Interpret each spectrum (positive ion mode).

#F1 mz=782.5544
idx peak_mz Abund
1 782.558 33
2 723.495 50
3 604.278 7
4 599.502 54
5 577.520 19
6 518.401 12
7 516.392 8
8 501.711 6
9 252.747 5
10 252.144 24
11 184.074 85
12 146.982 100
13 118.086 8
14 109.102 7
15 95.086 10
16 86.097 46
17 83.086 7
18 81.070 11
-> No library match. No formula scored well. Low-mass fragments fit 118.086 C5H12NO2+, 109.102 C8H13+, 95.086 C7H11+, 86.097 C5H12N+, 83.086 C6H11+, 81.070 C6H9+. RT = 383 s

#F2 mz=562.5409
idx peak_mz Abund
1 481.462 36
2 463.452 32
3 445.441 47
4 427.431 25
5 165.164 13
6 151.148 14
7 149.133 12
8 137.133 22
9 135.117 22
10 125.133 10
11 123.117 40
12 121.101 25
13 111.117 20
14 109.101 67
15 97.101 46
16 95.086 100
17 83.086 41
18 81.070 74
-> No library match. No formula scored well. Low-mass fragments fit 165.164 C12H21+, 151.148 C11H19+, 149.133 C11H17+, 137.133 C10H17+, 135.117 C10H15+, 125.133 C9H17+, 123.117 C9H15+, 121.101 C9H13+, 111.117 C8H15+, 109.101 C8H13+, 97.101 C7H13+, 95.086 C7H11+, 83.086 C6H11+, 81.070 C6H9+. RT = 350 s

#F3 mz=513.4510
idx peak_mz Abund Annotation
1 459.420 71 C31H55O2+ (3 H2O lost)
2 441.409 30 C31H53O+ (H8O4 lost)
3 423.400 16 C31H51+ (H10O5 lost)
4 137.133 12 C10H17+
5 135.117 28 C10H15+
6 127.087 12
7 123.117 27 C9H15+
8 121.101 41 C9H13+
9 119.086 14 C9H11+
10 109.101 58 C8H13+
11 107.086 16 C8H11+
12 105.070 19 C8H9+
13 97.101 22 C7H13+
14 95.086 100 C7H11+
15 93.070 22 C7H9+
16 91.054 12 C7H7+
17 83.086 25 C6H11+
18 81.070 73 C6H9+
-> C31H61O5+; most likely C31H60O5 as [M+H]+. No structure assigned. RT = 368 s

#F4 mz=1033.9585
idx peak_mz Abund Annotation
1 481.462 97 C31H61O3+
2 463.451 41 C31H59O2+
3 445.441 60 C31H57O+
4 427.430 31 C31H55+
5 165.164 11 C12H21+
6 151.148 14 C11H19+
7 149.133 11 C11H17+
8 137.133 24 C10H17+
9 135.117 24 C10H15+
10 123.117 41 C9H15+
11 121.101 24 C9H13+
12 111.117 26 C8H15+
13 109.101 69 C8H13+
14 97.101 48 C7H13+
15 95.086 100 C7H11+
16 93.070 8 C7H9+
17 83.086 39 C6H11+
18 81.070 79 C6H9+
-> Best ion formula, uncertain: C62H129O10+. RT = 351 s

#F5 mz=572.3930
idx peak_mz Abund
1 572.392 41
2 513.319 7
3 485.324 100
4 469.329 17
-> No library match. Tentative formulas, best first: C27H59NO9P+ (score 0.65, explains 94%); C32H55NNaO6+ (score 0.13, explains 94%). The first would be C27H58NO9P as [M+H]+. Assuming C27H59NO9P+: fragment formulas: 513.319 C24H50O9P+, 485.324 C23H50O8P+, 469.329 C23H50O7P+. RT = 331 s

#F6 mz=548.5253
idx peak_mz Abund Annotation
1 481.462 39 C31H61O3+ (CH9NO2 lost)
2 463.453 38 C31H59O2+ (CH11NO3 lost)
3 445.441 42 C31H57O+ (CH13NO4 lost)
4 427.430 26
5 165.164 12 C12H21+
6 151.149 9 C11H19+
7 149.133 11 C11H17+
8 137.133 22 C10H17+
9 135.117 24 C10H15+
10 125.133 10 C9H17+
11 123.117 44 C9H15+
12 121.101 23 C9H13+
13 111.117 24 C8H15+
14 109.101 76 C8H13+
15 97.101 49 C7H13+
16 95.086 100 C7H11+
17 83.086 42 C6H11+
18 81.070 81 C6H9+
-> Best ion formula, uncertain: C32H70NO5+. RT = 350 s

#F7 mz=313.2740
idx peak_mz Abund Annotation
1 313.274 100 C19H37O3+ precursor
2 290.166 2
3 266.912 7
4 257.249 7 C16H33O2+ (C3H4O lost)
5 248.901 4
6 239.238 3 C16H31O+ (C3H6O2 lost)
7 192.912 3
8 137.132 3 C10H17+ (C9H20O3 lost)
9 123.117 3 C9H15+ (C10H22O3 lost)
10 109.101 11 C8H13+
11 103.075 4 C5H11O2+
12 97.101 7 C7H13+
13 95.086 21 C7H11+
14 89.060 3
15 85.101 21 C6H13+
16 84.960 2
17 83.086 10 C6H11+
18 81.070 12 C6H9+
-> Probably MG 16:0, C19H38O4, as [M+H-H2O]+. RT = 317 s

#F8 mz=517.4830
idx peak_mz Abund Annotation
1 465.458 18
2 447.447 34
3 429.438 20
4 135.117 14 C10H15+
5 124.120 17
6 123.117 33 C9H15+
7 122.105 14
8 121.101 21 C9H13+
9 111.117 17 C8H15+
10 110.105 30
11 109.101 63 C8H13+
12 98.105 17
13 97.101 39 C7H13+
14 96.089 45
15 95.086 100 C7H11+
16 83.086 34 C6H11+
17 82.073 31
18 81.070 81 C6H9+
-> Best ion formula, uncertain: C31H65O5+. RT = 352 s

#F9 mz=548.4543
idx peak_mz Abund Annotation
1 548.454 100 C31H58N5O3+ precursor
2 530.444 56 C31H56N5O2+ (H2O lost)
3 516.429 14 C30H54N5O2+ (CH4O lost)
4 498.418 13 C30H52N5O+ (CH6O2 lost)
5 473.422 37 C29H53N4O+ (C2H5NO2 lost)
6 446.349 5 C25H44N5O2+ (C6H14O lost)
7 420.359 16 C25H46N3O2+ (C6H12N2O lost)
8 405.361 7
9 388.334 7 C24H42N3O+ (C7H16N2O2 lost)
10 352.297 20 C20H38N3O2+ (C11H20N2O lost)
11 345.265 5 C20H33N4O+
12 320.270 7 C19H34N3O+
13 309.229 7 C16H29N4O2+
14 284.233 17 C15H30N3O2+
15 277.203 11 C15H25N4O+
16 252.208 18 C14H26N3O+
17 235.181 7 C14H23N2O+
18 210.186 5 C13H24NO+
-> C31H58N5O3+; most likely C31H57N5O3 as [M+H]+. No structure assigned. RT = 285 s

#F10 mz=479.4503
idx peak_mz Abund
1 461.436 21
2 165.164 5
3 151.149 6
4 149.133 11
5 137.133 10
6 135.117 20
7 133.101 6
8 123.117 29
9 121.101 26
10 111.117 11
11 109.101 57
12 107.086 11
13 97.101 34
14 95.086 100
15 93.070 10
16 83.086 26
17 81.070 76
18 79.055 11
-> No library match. No formula scored well. Low-mass fragments fit 165.164 C12H21+, 151.149 C11H19+, 149.133 C11H17+, 137.133 C10H17+, 135.117 C10H15+, 133.101 C10H13+, 123.117 C9H15+, 121.101 C9H13+, 111.117 C8H15+, 109.101 C8H13+, 107.086 C8H11+, 97.101 C7H13+, 95.086 C7H11+, 93.070 C7H9+, 83.086 C6H11+, 81.070 C6H9+, 79.055 C6H7+. RT = 380 s

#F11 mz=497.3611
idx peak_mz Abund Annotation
1 497.361 100 C30H50NaO4+ precursor
2 461.438 3
3 443.426 5
4 425.416 7
5 149.132 2 C11H17+
6 137.133 2 C10H17+
7 135.117 4 C10H15+
8 123.117 4 C9H15+
9 121.102 7 C9H13+
10 109.101 12 C8H13+
11 107.086 2 C8H11+
12 97.101 4 C7H13+
13 95.086 16 C7H11+
14 93.070 2 C7H9+
15 91.903 2
16 83.086 4 C6H11+
17 81.070 15 C6H9+
18 79.054 2 C6H7+
-> Best ion formula, uncertain: C30H50NaO4+. RT = 343 s

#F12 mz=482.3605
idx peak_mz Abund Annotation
1 482.359 26 C24H53NO6P+ precursor
2 395.277 11
3 310.311 4
4 184.074 17 C5H15NO4P+
5 125.000 6 C2H6O4P+
6 104.107 100 C5H14NO+
7 86.097 10 C5H12N+
-> Probably LPC O-16:0, C24H52NO6P, as [M+H]+. RT = 301 s

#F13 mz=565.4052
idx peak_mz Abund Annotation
1 565.404 59 C40H53O2+ precursor
2 411.268 23 C30H35O+ (C10H18O lost)
3 183.117 21 C14H15+
4 159.117 21 C12H15+
5 157.101 28 C12H13+
6 145.101 36 C11H13+
7 143.086 21 C11H11+
8 135.117 41 C10H15+
9 133.101 35 C10H13+
10 131.086 27 C10H11+
11 121.101 100 C9H13+
12 119.086 49 C9H11+
13 109.101 23 C8H13+
14 107.085 38 C8H11+
15 105.070 42 C8H9+
16 95.086 27 C7H11+
17 93.070 31 C7H9+
18 81.070 22 C6H9+
-> Tentatively CC(C#CC1=C(C)CC(O)CC1(C)C)=CC=CC(C)=CC=CC=C(C)C=CC=C(C)C#CC1C(C)=CC(O)CC1(C)C or a related isomer (C40H52O2, [M+H]+). Class: Prenol lipids. RT = 366 s.
Structure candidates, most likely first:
  violaxanthin, CC(C=CC=C(C)C=CC12OC1(C)CC(O)CC2(C)C)=CC=CC=C(C)C=CC=C(C)C=CC12OC1(C)CC(O)CC2(C)C as [M+H-2H2O]+: 5%
  CC(C#CC1=C(C)CC(O)CC1(C)C)=CC=CC(C)=CC=CC=C(C)C=CC=C(C)C#CC1C(C)=CC(O)CC1(C)C as [M+H]+: 5%
  not listed: 90%

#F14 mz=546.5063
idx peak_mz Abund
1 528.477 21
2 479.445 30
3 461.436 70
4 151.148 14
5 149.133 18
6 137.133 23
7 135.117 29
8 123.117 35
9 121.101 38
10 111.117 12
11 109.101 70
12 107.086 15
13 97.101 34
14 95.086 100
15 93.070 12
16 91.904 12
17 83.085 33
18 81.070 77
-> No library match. No formula scored well. Low-mass fragments fit 151.148 C11H19+, 149.133 C11H17+, 137.133 C10H17+, 135.117 C10H15+, 123.117 C9H15+, 121.101 C9H13+, 111.117 C8H15+, 109.101 C8H13+, 107.086 C8H11+, 97.101 C7H13+, 95.086 C7H11+, 93.070 C7H9+, 83.085 C6H11+, 81.070 C6H9+. RT = 381 s

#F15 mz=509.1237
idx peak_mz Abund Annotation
1 509.125 9 C30H21O8+ precursor
2 491.113 100 C30H19O7+ (H2O lost)
3 476.091 6
4 473.103 97 C30H17O6+ (2 H2O lost)
5 463.118 7 C29H19O6+ (CH2O2 lost)
6 445.108 39 C29H17O5+ (CH2O2 + H2O lost)
7 427.097 4 C29H15O4+ (CH6O4 lost)
-> C30H21O8+; most likely C30H20O8 as [M+H]+. No structure assigned. RT = 374 s

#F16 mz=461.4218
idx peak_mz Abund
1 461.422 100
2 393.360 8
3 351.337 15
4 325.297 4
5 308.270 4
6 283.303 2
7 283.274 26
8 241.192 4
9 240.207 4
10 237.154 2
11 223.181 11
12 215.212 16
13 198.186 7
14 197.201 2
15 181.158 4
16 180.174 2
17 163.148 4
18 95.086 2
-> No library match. Tentative formulas, best first: C28H53N4O+ (score 0.40, explains 86%). Mass differences fit C5H8 to 393.360. Low-mass fragments fit 163.148 C12H19+, 95.086 C7H11+. RT = 292 s

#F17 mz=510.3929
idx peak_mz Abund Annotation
1 510.392 24 C26H57NO6P+ precursor
2 423.309 6
3 184.074 16 C5H15NO4P+
4 125.000 5 C2H6O4P+
5 104.107 100 C5H14NO+
6 86.097 10 C5H12N+
-> Probably LPC O-18:0, C26H56NO6P, as [M+H]+. RT = 343 s

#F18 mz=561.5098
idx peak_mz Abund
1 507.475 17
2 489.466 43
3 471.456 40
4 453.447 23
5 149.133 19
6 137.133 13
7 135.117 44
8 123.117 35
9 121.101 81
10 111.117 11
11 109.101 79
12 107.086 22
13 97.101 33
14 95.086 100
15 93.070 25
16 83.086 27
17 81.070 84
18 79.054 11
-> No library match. Tentative formulas, best first: C33H69O6+ (score 0.74, explains 87%). The first would be C33H68O6 as [M+H]+. Assuming C33H69O6+: fragments: 489.466 C33H61O2+, 471.456 C33H59O+, 149.133 C11H17+, 137.133 C10H17+, 135.117 C10H15+, 123.117 C9H15+, 121.101 C9H13+, 111.117 C8H15+, 109.101 C8H13+, 107.086 C8H11+, 97.101 C7H13+, 95.086 C7H11+, 93.070 C7H9+, 83.086 C6H11+, 81.070 C6H9+, 79.054 C6H7+. RT = 327 s

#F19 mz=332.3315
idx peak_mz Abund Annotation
1 332.332 100 C23H42N+ precursor
2 309.173 4
3 303.823 2
4 240.269 29 C16H34N+ (C7H8 lost)
5 195.972 3
6 193.798 2
7 149.060 63
8 136.076 2
9 105.034 7
10 91.054 42 C7H7+
-> Composition C23H42N+; not identified further. Class: Benzene and substituted derivatives. RT = 360 s

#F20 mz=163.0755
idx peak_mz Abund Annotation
1 163.076 27 C10H11O2+ precursor
2 105.034 100 C7H5O+ (C3H6O lost)
-> C10H11O2+; most likely C10H10O2 as [M+H]+. No structure assigned. RT = 317 s.
Structure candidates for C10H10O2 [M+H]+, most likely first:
  Benzoylacetone, CC(=O)CC(=O)c1ccccc1: 30%
  Allyl benzoate, C=CCOC(=O)c1ccccc1: 18%
  1-(7-methoxycyclohepta-1,3,4,6-tetraen-1-yl)ethanone, COC1=CC=C=CC=C1C(C)=O: 7%
  not listed: 45%

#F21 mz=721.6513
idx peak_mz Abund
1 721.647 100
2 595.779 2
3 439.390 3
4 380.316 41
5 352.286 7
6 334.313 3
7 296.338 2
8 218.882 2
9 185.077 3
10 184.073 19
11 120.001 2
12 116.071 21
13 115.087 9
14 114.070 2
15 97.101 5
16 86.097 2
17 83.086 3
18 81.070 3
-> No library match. No formula scored well. Low-mass fragments fit 116.071 C5H10NO2+, 115.087 C5H11N2O+, 97.101 C7H13+, 86.097 C5H12N+, 83.086 C6H11+, 81.070 C6H9+. RT = 381 s

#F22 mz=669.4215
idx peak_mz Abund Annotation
1 623.418 18 C35H59O9+ (CH2O2 lost)
2 577.504 5
3 577.413 100 C34H57O7+ (C2H4O4 lost)
4 575.397 10 C34H55O7+ (C2H6O4 lost)
5 559.396 4
6 557.386 5 C34H53O6+ (C2H8O5 lost)
7 555.429 4
8 541.397 3
9 539.464 12
10 431.245 4
11 373.434 3
12 361.209 3
13 199.253 3
14 115.087 3
15 91.904 4
-> C36H61O11+; most likely C36H60O11 as [M+H]+. No structure assigned. Another ion of the same compound would help confirm this. RT = 353 s

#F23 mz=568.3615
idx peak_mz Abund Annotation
1 568.361 37 C32H51NNaO6+ precursor
2 509.288 10 C29H42NaO6+ (C3H9N lost)
3 481.293 100 C28H42NaO5+ (C4H9NO lost)
4 465.298 16 C28H42NaO4+ (C4H9NO2 lost)
-> Probably LDGTS 22:6, C32H51NO6, as [M+Na]+. Another ion of the same compound would help confirm this. RT = 302 s

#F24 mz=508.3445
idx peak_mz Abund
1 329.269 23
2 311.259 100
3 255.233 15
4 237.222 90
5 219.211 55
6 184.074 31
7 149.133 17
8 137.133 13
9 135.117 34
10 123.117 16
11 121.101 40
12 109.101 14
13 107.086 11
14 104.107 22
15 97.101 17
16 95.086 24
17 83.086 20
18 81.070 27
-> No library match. Tentative formulas, best first: C32H46NO4+ (score 0.57, explains 100%); C29H50NO4S+ (score 0.23, explains 100%). Assuming C32H46NO4+: peaks explained: 329.269 C19H37O4+, 311.259 C19H35O3+, 255.233 C16H31O2+, 237.222 C16H29O+, 219.211 C16H27+, 149.133 C11H17+, 137.133 C10H17+, 135.117 C10H15+, 123.117 C9H15+, 121.101 C9H13+, 109.101 C8H13+, 107.086 C8H11+, 104.107 C5H14NO+, 97.101 C7H13+, 95.086 C7H11+, 83.086 C6H11+, 81.070 C6H9+. RT = 285 s

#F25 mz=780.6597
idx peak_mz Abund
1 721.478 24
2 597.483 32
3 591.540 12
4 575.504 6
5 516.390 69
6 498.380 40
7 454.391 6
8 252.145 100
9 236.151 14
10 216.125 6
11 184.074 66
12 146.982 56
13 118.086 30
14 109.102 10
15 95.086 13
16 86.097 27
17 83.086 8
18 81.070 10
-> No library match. No formula scored well. Low-mass fragments fit 118.086 C5H12NO2+, 109.102 C8H13+, 95.086 C7H11+, 86.097 C5H12N+, 83.086 C6H11+, 81.070 C6H9+. RT = 381 s

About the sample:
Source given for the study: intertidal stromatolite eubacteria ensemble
MS platform: Q Exactive
Preparation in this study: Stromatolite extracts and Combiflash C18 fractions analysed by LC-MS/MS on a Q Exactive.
Material: stromatolite
Setting: intertidal pool
Flag: 1
Project: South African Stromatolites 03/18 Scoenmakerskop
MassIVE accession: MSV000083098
